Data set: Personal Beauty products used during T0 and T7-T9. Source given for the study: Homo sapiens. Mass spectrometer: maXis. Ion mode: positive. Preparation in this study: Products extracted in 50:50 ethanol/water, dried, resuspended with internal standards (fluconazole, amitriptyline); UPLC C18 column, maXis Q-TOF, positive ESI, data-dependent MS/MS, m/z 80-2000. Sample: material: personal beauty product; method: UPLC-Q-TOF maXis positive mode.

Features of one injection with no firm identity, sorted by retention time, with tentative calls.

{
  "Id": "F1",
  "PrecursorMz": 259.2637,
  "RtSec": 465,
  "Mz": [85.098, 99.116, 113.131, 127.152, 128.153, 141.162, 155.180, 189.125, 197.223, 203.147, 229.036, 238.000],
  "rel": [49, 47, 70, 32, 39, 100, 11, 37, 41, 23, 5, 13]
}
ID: Tentative composition C16H35O2+. A better scan would help confirm this. Much of the strong signal is not assigned to this ion.

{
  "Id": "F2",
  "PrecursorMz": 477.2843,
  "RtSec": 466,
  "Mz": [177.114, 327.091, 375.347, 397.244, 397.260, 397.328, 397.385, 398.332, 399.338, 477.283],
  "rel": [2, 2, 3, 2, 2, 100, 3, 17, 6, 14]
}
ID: C22H46NaO7S+; most likely C22H46O7S as [M+Na]+. No structure assigned.
Chance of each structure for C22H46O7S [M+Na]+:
  2-[2-(2-hexadecoxyethoxy)ethoxy]ethyl hydrogen sulfate, CCCCCCCCCCCCCCCCOCCOCCOCCOS(=O)(=O)O (0.52)
  not listed (0.48)
Peaks:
  m/z 397.328 C22H46NaO4+ (loss of SO3)
  m/z 477.283 precursor

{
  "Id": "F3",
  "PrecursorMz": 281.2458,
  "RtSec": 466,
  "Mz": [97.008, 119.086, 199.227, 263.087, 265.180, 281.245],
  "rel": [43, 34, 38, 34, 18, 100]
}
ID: Tentative composition C18H33O2+. A better scan would help confirm this.

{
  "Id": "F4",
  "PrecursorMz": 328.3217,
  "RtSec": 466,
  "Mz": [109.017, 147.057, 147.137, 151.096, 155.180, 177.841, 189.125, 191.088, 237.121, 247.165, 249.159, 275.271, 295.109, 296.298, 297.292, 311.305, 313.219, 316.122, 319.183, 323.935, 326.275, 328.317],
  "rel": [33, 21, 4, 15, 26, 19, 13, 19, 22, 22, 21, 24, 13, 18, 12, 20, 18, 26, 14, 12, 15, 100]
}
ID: Fragments with one fitting formula: 155.180 C11H23+, 147.137 C8H19O2+.

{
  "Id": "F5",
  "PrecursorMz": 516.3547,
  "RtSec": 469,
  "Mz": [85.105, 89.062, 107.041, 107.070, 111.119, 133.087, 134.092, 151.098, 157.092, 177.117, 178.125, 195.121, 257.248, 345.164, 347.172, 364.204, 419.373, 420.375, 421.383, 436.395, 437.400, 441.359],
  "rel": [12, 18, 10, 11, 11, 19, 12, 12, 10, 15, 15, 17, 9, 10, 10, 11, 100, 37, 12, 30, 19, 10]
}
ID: [M+NH4]+ of C24H50O8S; a weak lead is CCCCCCCCCCCCCCCCOCCOCCOCCOCCOS(=O)(=O)O or something close to it. A better scan would help confirm this.
Chance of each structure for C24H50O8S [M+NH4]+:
  CCCCCCCCCCCCCCCCOCCOCCOCCOCCOS(=O)(=O)O (0.58)
  not listed (0.42)
Peaks:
  m/z 107.070 C4H11O3+
  m/z 151.098 C6H15O4+
  m/z 178.125 C8H20NOS+
  m/z 257.248 C16H33O2+
  m/z 419.373 C24H51O5+ (loss of H3NO3S)

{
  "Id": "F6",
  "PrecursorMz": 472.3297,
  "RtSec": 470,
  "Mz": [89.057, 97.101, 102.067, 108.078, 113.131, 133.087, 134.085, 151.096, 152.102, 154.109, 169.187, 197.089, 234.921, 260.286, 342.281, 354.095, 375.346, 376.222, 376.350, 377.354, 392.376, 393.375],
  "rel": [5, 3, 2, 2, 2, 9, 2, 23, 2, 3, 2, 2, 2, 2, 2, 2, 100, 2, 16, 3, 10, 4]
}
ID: C22H50NO7S+; most likely C22H46O7S as [M+NH4]+. No structure assigned. This ion alone may not settle the call.
Peaks:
  m/z 133.087 C6H13O3+
  m/z 151.096 C6H15O4+
  m/z 375.346 C22H47O4+ (loss of H3NO3S)

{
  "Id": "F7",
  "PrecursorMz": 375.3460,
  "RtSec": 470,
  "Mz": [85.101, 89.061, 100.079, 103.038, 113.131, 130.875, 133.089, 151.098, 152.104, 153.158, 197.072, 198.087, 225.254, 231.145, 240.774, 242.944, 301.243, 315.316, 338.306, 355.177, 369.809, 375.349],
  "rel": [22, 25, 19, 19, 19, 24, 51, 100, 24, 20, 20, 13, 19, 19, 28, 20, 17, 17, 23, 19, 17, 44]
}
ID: Tentative composition C22H47O4+. Much of the strong signal is not assigned to this ion.

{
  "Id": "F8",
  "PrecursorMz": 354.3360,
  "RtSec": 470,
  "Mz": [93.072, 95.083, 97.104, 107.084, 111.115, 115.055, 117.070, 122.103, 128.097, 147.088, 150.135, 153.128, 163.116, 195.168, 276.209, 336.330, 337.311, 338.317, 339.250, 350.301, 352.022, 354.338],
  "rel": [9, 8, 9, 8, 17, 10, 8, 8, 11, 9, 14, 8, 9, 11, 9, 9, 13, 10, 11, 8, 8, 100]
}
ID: Tentative composition C22H44NO2+.

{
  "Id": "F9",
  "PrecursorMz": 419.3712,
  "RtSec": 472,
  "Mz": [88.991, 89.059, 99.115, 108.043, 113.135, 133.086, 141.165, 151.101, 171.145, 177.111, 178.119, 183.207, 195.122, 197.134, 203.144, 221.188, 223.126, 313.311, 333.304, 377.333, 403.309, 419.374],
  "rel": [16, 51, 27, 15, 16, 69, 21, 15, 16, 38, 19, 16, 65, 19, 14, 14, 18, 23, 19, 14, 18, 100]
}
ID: Tentative composition C24H51O5+.
Chance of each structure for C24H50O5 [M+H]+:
  2-[2-[2-(2-hexadecoxyethoxy)ethoxy]ethoxy]ethanol, CCCCCCCCCCCCCCCCOCCOCCOCCOCCO (0.38)
  not listed (0.62)
Peaks:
  m/z 141.165 C10H21+
  m/z 195.122 C8H19O5+
  m/z 221.188 C15H25O+
  m/z 313.311 C20H41O2+
  m/z 419.374 precursor

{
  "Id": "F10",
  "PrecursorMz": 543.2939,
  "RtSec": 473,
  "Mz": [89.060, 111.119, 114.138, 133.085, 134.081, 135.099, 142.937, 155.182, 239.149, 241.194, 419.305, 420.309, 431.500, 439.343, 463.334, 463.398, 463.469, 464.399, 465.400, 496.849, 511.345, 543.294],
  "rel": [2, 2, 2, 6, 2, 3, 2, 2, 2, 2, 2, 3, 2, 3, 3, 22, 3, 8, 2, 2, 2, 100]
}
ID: Precursor loses SO3 to 463.334. Fragments with one fitting formula: 134.081 C5H12NO3+, 89.060 C4H9O2+.

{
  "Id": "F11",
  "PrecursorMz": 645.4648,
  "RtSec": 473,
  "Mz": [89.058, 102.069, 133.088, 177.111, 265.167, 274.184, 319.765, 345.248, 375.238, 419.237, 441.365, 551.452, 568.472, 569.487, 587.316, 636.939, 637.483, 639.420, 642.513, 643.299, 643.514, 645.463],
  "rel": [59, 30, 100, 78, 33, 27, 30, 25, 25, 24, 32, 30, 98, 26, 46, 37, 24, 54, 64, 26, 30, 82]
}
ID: No confident match or formula.

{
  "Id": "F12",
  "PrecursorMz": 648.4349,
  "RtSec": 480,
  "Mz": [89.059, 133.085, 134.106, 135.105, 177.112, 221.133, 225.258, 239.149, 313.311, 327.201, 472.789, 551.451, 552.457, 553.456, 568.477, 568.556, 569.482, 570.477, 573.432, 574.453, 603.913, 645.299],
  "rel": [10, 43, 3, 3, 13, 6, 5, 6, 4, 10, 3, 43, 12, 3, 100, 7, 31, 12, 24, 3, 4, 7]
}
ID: Tentative composition C33H62NO11+. This spectrum alone may not be enough to confirm it. Much of the strong signal is not assigned to this ion.

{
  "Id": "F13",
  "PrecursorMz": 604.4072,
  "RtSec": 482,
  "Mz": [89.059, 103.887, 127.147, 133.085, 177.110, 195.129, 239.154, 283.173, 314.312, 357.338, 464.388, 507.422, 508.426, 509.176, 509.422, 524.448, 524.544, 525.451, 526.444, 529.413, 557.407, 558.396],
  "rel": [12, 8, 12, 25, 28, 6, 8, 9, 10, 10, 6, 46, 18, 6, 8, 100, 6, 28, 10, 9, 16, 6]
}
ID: Tentative composition C28H62NO10S+. This spectrum alone may not be enough to confirm it.

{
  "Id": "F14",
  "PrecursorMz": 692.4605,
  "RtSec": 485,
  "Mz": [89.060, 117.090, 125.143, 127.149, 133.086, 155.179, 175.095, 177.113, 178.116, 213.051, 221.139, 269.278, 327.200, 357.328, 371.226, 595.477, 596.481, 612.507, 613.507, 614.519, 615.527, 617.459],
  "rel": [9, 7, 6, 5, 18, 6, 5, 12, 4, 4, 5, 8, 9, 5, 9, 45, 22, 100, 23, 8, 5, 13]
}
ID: Fragments with one fitting formula: 155.179 C11H23+, 127.149 C9H19+, 89.060 C4H9O2+.

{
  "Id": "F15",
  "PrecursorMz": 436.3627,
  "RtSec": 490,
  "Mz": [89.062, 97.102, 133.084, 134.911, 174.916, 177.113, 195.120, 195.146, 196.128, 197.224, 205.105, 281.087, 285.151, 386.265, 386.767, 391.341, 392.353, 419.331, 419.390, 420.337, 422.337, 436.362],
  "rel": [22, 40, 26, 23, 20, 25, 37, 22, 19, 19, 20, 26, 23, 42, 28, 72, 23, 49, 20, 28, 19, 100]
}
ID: Precursor loses CH3NO to 391.341. Fragments with one fitting formula: 97.102 C7H13+.
